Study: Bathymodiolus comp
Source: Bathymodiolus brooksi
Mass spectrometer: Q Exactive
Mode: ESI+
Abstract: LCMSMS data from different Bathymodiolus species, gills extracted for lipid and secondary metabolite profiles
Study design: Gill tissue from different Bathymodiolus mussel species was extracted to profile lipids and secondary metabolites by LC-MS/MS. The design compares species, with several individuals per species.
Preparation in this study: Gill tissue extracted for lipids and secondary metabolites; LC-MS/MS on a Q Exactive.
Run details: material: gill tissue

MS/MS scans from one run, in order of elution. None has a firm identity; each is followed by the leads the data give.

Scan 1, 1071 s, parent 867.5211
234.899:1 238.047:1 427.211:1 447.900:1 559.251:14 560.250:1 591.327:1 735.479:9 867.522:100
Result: Ion formula probably C48H76NaO12+. This scan alone may not settle the call. Estimated probability 0.80.
Peak assignments: m/z 559.251 C28H40NaO10+; m/z 867.522 C48H76NaO12+ precursor

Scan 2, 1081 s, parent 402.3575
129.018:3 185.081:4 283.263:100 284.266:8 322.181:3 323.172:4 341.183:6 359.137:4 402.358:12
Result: Tentatively 2-hexadecanoyloxyethyl-bis(2-hydroxyethyl)-methylazanium, CCCCCCCCCCCCCCCC(=O)OCC[N+](C)(CCO)CCO or a related isomer (C23H48NO4, [M]+). Estimated probability 0.67.
Peak assignments: m/z 283.263 C18H35O2+; m/z 402.358 C23H48NO4+ precursor
Possible structures (probability): 2-hexadecanoyloxyethyl-bis(2-hydroxyethyl)-methylazanium, CCCCCCCCCCCCCCCC(=O)OCC[N+](C)(CCO)CCO as [M]+ 67%; 2-[2-[2-(methylamino)ethoxy]ethoxy]ethyl hexadecanoate, CCCCCCCCCCCCCCCC(=O)OCCOCCOCCNC as [M+H]+ 5%; none of these 28%

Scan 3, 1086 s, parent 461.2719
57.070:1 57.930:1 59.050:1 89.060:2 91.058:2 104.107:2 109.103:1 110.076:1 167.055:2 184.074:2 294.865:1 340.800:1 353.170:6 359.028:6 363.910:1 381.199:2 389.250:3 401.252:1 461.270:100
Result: Neutral losses: C2H4O2 to 401.252. By mass alone: 104.107 C5H14NO+, 89.060 C4H9O2+, 59.050 C3H7O+, 57.070 C4H9+.

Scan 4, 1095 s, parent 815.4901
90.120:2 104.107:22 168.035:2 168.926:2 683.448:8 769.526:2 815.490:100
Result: Neutral losses: C5H8O4 to 683.448. By mass alone: 104.107 C5H14NO+.

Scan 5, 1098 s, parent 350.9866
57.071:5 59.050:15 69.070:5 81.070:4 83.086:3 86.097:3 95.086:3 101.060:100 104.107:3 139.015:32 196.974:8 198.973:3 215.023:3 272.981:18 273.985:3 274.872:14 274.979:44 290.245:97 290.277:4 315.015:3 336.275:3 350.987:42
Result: By mass alone: 101.060 C5H9O2+, 69.070 C5H9+.

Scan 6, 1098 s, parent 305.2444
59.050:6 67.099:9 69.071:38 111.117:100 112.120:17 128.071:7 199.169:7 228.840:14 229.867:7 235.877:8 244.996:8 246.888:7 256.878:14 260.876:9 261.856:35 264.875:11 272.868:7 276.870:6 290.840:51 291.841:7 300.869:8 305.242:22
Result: By mass alone: 111.117 C8H15+, 69.071 C5H9+.

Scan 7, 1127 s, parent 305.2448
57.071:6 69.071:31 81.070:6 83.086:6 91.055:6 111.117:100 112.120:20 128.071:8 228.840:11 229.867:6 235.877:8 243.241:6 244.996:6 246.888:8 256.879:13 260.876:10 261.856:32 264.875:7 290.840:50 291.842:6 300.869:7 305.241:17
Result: By mass alone: 111.117 C8H15+, 91.055 C7H7+, 83.086 C6H11+, 81.070 C6H9+, 69.071 C5H9+, 57.071 C4H9+.

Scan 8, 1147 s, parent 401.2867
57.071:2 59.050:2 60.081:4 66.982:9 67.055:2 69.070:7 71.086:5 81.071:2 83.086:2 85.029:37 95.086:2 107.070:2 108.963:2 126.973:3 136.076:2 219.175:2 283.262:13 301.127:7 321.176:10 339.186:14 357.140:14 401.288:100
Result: By mass alone: 136.076 C8H10NO+, 107.070 C4H11O3+, 85.029 C4H5O2+, 83.086 C6H11+, 81.071 C6H9+, 71.086 C5H11+, 69.070 C5H9+, 67.055 C5H7+, 60.081 C3H10N+, 57.071 C4H9+.

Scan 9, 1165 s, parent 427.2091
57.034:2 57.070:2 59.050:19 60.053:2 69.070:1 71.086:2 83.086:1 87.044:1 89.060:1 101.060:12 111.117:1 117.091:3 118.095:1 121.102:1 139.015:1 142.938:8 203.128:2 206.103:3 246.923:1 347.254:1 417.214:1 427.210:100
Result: Ion formula probably C23H32NaO6+. Estimated probability 0.51.
Peak assignments: m/z 57.034 C3H5O+; m/z 57.070 C4H9+; m/z 59.050 C3H7O+; m/z 69.070 C5H9+; m/z 71.086 C5H11+; m/z 101.060 C5H9O2+; m/z 111.117 C8H15+; m/z 117.091 C6H13O2+; m/z 203.128 C10H19O4+; m/z 427.210 C23H32NaO6+ precursor

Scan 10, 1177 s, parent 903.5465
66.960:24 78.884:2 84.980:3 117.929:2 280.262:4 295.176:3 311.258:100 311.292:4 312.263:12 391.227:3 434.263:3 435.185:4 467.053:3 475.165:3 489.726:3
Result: Ion formula C42H85N2O14P2+; adduct and structure open.

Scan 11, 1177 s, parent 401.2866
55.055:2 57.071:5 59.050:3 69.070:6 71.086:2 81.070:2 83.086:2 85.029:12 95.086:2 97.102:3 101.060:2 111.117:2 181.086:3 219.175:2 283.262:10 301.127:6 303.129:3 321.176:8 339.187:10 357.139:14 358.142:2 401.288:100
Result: Ion formula probably C18H37N6O4+. This spectrum alone may not be enough to confirm it. Estimated probability 0.71.
Peak assignments: m/z 55.055 C4H7+; m/z 57.071 C4H9+; m/z 59.050 C3H7O+; m/z 69.070 C5H9+; m/z 71.086 C5H11+; m/z 81.070 C6H9+; m/z 83.086 C6H11+; m/z 85.029 C4H5O2+; m/z 95.086 C7H11+; m/z 97.102 C7H13+; m/z 101.060 C5H9O2+; m/z 111.117 C8H15+; m/z 181.086 C10H13O3+; m/z 401.288 C18H37N6O4+ precursor

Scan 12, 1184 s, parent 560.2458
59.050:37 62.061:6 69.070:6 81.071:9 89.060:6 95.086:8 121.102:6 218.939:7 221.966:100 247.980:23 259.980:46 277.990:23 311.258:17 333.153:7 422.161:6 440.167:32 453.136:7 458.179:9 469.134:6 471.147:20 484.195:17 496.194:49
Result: By mass alone: 121.102 C9H13+, 95.086 C7H11+, 89.060 C4H9O2+, 81.071 C6H9+, 69.070 C5H9+, 62.061 C2H8NO+.

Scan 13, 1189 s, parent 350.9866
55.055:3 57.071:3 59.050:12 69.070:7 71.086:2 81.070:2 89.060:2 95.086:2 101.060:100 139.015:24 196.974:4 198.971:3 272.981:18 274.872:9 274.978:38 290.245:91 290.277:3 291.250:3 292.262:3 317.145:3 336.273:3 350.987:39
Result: By mass alone: 101.060 C5H9O2+, 69.070 C5H9+, 59.050 C3H7O+.

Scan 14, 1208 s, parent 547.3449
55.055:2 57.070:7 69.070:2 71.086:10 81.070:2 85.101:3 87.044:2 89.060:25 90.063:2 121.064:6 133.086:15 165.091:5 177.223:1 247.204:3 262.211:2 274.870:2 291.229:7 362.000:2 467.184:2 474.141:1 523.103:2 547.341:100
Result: By mass alone: 133.086 C6H13O3+, 89.060 C4H9O2+, 87.044 C4H7O2+, 85.101 C6H13+, 81.070 C6H9+, 71.086 C5H11+, 69.070 C5H9+, 57.070 C4H9+, 55.055 C4H7+.

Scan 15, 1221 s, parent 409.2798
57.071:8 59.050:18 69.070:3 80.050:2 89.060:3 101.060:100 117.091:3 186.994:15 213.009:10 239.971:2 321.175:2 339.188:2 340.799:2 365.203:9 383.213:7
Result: Ion formula C20H41O8+; adduct and structure open. This scan alone may not settle the call. Estimated probability 0.91.
Peak assignments: m/z 57.071 C4H9+; m/z 59.050 C3H7O+; m/z 101.060 C5H9O2+
Possible structures for C20H40O8 [M+H]+ (probability): CC(=O)OCC(C)OCC(C)OCC(C)OCC(C)OCC(C)OCC(C)O (in silico) 9%; CC(=O)OC(C)COC(C)COC(C)COC(C)COC(C)COC(C)CO (in silico) 6%; none of these 85%
